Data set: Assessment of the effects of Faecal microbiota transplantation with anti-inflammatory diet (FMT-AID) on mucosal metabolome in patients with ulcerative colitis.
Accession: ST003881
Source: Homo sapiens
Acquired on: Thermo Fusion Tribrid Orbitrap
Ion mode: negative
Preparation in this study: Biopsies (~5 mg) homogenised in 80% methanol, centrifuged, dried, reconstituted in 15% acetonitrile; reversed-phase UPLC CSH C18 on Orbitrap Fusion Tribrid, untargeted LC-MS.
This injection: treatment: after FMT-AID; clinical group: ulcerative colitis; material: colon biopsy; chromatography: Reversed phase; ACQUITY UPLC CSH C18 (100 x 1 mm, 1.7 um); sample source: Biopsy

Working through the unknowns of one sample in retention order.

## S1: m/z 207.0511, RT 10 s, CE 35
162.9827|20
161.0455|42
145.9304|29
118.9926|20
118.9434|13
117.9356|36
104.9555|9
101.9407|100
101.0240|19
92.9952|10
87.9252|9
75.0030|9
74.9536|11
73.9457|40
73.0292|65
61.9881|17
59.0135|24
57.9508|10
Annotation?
Composition C7H11O7-; not identified further. Much of the strong signal is not assigned to this ion.

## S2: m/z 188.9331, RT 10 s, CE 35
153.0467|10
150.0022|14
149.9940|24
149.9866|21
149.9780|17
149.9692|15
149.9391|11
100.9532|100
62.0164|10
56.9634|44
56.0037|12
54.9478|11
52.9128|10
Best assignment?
Likely inorganic or metal-containing ion.

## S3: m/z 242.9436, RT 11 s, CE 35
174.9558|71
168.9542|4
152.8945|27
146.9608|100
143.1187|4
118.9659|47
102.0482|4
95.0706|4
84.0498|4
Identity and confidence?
Likely inorganic or metal-containing ion. A better scan would help confirm this.

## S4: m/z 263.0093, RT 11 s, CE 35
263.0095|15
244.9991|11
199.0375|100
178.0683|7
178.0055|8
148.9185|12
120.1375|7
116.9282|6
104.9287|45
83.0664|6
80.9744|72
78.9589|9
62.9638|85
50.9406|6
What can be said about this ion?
Tentative composition C5H13O8P2-.

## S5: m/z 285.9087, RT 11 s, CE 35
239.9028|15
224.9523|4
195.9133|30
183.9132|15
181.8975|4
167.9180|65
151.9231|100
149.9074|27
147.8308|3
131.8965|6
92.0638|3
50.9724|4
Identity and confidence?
Likely inorganic or metal-containing ion.

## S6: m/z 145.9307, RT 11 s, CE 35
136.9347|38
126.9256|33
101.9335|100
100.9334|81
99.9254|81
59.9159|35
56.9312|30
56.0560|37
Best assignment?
Likely inorganic or metal-containing ion.

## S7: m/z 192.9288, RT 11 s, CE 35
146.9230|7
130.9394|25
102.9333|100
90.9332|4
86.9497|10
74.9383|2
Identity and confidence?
Likely inorganic or metal-containing ion.

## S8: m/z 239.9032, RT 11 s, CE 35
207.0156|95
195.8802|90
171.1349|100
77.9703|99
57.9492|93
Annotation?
Likely inorganic or metal-containing ion. A better scan would help confirm this.

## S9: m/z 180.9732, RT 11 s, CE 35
175.1138|8
146.1890|9
136.9835|40 C2HF3NaO2-
136.9099|18
112.9853|100 C2F3O2-
92.9935|56
92.9197|90
90.9042|16
78.0181|9
68.0630|10
Which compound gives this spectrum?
Tentative composition C3HF3NaO4-. Another ion of the same compound would help confirm this. The spectrum may be mixed.

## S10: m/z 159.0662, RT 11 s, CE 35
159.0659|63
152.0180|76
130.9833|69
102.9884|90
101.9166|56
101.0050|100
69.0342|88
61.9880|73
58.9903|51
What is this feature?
Tentative composition C7H11O4-. A better scan would help confirm this. Much of the strong signal is not assigned to this ion.

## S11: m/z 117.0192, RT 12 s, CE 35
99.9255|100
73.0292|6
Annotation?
Composition C4H5O4-; not identified further. A better scan would help confirm this. Much of the strong signal is not assigned to this ion. The spectrum may be mixed.

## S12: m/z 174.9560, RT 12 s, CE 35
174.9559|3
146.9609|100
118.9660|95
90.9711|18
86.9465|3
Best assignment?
Reads as calcium adduct ion (CaC3H3O6-).

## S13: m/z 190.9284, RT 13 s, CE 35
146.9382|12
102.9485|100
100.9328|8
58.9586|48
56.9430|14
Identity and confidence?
Likely inorganic or metal-containing ion.

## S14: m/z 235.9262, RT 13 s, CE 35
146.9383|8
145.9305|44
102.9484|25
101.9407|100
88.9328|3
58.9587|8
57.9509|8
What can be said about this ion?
Likely inorganic or metal-containing ion.

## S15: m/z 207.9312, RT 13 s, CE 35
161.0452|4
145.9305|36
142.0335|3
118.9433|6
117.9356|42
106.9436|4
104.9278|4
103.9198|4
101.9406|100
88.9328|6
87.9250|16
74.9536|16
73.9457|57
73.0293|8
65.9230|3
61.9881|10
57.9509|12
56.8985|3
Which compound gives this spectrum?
Likely inorganic or metal-containing ion.

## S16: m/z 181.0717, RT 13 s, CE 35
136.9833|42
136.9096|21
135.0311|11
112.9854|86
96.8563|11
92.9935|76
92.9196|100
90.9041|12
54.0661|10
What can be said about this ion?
Tentative composition C6H13O6-. A better scan would help confirm this. Much of the strong signal is not assigned to this ion.

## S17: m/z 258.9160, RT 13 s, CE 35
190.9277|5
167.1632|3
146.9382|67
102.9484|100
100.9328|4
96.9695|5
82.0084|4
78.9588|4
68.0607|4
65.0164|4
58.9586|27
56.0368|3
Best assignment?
Likely inorganic or metal-containing ion.

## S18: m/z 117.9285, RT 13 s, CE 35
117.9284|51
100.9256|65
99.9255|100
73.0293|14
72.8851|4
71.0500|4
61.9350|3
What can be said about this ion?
Likely inorganic or metal-containing ion.

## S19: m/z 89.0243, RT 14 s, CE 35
89.0241|100 C3H5O3- (precursor)
87.0085|2
71.0136|3 C3H3O2-
60.9928|2 CHO3-
Identity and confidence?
Likely Lactic acid, CC(O)C(=O)O (C3H6O3, [M-H]-).
Candidates for C3H6O3 [M-H]-, with the chance of each: Lactic acid, CC(O)C(=O)O 87%; Dihydroxyacetone, O=C(CO)CO 6%; not listed 7%

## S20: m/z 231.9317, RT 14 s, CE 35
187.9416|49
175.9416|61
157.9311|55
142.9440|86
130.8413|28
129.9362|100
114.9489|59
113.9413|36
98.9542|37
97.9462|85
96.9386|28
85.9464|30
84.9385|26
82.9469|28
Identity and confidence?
Likely inorganic or metal-containing ion.

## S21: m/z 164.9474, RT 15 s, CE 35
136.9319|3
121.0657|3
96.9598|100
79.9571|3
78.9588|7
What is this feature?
Likely inorganic or metal-containing ion. The spectrum may be mixed.

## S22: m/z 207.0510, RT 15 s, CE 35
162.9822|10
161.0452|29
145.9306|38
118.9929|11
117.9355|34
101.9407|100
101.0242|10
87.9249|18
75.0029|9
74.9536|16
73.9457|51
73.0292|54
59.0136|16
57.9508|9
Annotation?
Composition C7H11O7-; not identified further. Much of the strong signal is not assigned to this ion.

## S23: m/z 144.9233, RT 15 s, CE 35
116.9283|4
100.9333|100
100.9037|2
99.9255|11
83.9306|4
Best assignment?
Likely inorganic or metal-containing ion.

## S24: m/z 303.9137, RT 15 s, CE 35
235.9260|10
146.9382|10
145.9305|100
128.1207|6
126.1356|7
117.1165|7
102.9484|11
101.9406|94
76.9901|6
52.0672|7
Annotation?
Likely inorganic or metal-containing ion.

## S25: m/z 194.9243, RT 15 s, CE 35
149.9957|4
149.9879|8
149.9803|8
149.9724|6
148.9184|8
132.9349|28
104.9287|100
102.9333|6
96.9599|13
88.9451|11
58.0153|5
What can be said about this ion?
Likely inorganic or metal-containing ion.
